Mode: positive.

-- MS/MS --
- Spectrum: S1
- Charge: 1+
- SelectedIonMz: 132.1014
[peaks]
58.0666/100 <C3H8N+>
55.9373/19
56.9427/15
72.9361/13
59.0659/6
59.9330/5
77.0373/5
60.0356/4
59.0751/4
60.0755/3
Result: Ion C6H14NO2+, likely [M+H]+ of C6H13NO2; structure open. Class: Carboxylic acids and derivatives. (p = 0.72). Retention 0.6 min.

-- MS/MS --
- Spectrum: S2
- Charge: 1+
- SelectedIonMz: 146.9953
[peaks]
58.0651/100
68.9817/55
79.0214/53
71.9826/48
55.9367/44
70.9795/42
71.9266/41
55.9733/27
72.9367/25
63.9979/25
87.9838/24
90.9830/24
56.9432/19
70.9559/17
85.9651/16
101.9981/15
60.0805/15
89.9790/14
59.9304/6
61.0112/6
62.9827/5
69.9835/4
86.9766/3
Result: Reads as inorganic or metal-containing ion. This scan alone may not settle the call. (p = 0.78). Retention 0.6 min.

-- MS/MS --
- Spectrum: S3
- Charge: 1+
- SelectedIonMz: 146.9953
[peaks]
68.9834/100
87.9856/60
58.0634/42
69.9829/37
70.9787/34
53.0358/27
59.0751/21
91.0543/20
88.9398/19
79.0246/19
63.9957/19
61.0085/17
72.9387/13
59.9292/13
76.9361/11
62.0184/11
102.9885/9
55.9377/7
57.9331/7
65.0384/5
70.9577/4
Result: Reads as inorganic or metal-containing ion. This scan alone may not settle the call. (p = 0.78). Retention 0.6 min.

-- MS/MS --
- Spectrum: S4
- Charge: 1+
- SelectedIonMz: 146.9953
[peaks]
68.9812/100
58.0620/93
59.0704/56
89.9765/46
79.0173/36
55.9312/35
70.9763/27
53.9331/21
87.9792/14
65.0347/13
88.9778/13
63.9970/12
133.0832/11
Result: Reads as inorganic or metal-containing ion. This scan alone may not settle the call. (p = 0.78). Retention 0.6 min.

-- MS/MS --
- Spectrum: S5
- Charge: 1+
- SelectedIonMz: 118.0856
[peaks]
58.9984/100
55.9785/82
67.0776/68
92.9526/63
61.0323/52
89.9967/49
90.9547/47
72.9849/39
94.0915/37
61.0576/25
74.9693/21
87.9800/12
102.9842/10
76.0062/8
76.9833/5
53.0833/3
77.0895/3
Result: Composition C5H12NO2+; not identified further. This scan alone may not settle the call. Much of the strong signal is not assigned to this ion. Retention 0.6 min.

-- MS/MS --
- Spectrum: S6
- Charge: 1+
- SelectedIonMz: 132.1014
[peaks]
58.0660/100 <C3H8N+>
72.9366/16
55.9364/12
59.0707/9
59.9279/5
56.9443/5
69.9826/3
Result: Ion C6H14NO2+, likely [M+H]+ of C6H13NO2; structure open. Class: Carboxylic acids and derivatives. (p = 0.73). Retention 0.6 min.

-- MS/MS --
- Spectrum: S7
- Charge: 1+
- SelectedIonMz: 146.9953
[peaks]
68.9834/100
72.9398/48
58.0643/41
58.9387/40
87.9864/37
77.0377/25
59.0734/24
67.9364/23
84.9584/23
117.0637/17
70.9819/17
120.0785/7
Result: Reads as inorganic or metal-containing ion. This scan alone may not settle the call. (p = 0.73). Retention 0.6 min.

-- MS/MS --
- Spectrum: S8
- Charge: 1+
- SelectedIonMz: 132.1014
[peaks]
58.0654/100 <C3H8N+>
59.0722/14
56.9413/11
72.9387/6
59.9287/5
55.9328/4
63.9962/3
Result: Ion C6H14NO2+, likely [M+H]+ of C6H13NO2; structure open. Class: Carboxylic acids and derivatives. (p = 0.73). Retention 0.6 min.

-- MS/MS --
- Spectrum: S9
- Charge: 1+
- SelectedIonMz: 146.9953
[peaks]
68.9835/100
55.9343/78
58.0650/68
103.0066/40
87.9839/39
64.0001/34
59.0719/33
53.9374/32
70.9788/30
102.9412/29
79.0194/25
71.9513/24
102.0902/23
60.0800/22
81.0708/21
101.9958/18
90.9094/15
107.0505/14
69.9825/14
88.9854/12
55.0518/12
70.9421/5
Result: Reads as inorganic or metal-containing ion. This scan alone may not settle the call. (p = 0.78). Retention 0.6 min.

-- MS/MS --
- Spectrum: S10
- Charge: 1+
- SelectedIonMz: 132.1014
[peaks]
58.0649/100 <C3H8N+>
59.0709/13
56.9408/12
55.9336/8
70.9401/7
Result: Ion C6H14NO2+, likely [M+H]+ of C6H13NO2; structure open. Class: Carboxylic acids and derivatives. (p = 0.72). Retention 0.7 min.

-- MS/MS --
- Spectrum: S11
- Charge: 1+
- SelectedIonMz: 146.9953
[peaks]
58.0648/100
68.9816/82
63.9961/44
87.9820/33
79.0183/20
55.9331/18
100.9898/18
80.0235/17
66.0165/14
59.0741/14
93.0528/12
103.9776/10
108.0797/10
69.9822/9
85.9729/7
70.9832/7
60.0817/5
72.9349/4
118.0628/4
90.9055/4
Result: Reads as inorganic or metal-containing ion. This scan alone may not settle the call. (p = 0.78). Retention 0.7 min.

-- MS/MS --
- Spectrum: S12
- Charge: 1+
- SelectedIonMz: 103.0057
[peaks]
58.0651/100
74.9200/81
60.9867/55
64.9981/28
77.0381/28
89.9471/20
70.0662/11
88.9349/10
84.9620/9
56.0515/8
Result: No confident match or formula. Retention 0.7 min.

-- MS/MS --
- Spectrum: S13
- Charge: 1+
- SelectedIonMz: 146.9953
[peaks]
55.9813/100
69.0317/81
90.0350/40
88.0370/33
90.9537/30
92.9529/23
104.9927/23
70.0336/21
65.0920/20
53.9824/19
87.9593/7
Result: Best ion formula, uncertain: C4H4ClN2O2+. This scan alone may not settle the call. Much of the strong signal is not assigned to this ion. Retention 0.7 min.

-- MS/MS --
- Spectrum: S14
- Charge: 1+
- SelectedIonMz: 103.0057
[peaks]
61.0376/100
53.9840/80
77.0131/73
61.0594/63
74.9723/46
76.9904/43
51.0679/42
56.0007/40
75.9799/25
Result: Reads as inorganic or metal-containing ion. This scan alone may not settle the call. (p = 0.78). Retention 0.7 min.

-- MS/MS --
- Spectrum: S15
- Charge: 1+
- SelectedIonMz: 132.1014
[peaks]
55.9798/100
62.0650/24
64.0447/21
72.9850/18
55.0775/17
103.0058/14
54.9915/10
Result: Composition C6H14NO2+; not identified further. Much of the strong signal is not assigned to this ion. Retention 0.7 min.

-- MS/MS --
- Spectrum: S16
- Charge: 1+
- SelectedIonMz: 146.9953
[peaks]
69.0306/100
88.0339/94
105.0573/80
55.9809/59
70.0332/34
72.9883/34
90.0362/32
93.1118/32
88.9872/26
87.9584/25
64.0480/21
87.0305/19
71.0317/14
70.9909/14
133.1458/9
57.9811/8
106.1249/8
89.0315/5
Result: Best ion formula, uncertain: C4H4ClN2O2+. This scan alone may not settle the call. Much of the strong signal is not assigned to this ion. Retention 0.7 min.

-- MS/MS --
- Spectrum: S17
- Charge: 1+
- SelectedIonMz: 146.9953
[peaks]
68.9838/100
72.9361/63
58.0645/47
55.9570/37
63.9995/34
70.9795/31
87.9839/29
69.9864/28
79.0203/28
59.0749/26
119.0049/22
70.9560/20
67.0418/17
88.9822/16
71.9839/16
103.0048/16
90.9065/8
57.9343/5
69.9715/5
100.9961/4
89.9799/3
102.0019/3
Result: Reads as inorganic or metal-containing ion. This scan alone may not settle the call. (p = 0.78). Retention 0.7 min.

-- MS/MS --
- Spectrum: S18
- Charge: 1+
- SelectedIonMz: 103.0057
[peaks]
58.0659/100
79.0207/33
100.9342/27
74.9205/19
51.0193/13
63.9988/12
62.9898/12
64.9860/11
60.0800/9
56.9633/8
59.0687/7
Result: No confident match or formula. Retention 0.7 min.

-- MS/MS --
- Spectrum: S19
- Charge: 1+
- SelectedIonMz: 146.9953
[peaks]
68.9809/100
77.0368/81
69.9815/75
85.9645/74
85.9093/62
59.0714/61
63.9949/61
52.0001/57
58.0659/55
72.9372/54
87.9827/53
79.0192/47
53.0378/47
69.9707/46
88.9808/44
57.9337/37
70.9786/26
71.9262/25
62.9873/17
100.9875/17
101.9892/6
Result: Reads as inorganic or metal-containing ion. This scan alone may not settle the call. (p = 0.78). Retention 0.7 min.

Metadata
Study design: The study prioritised one sponge extract containing a new alkaloid family.
Sample metadata: method: UPLC-QTOF MS/MS, Agilent 6545; run type: standard
Dataset: Marine Specimens Lab
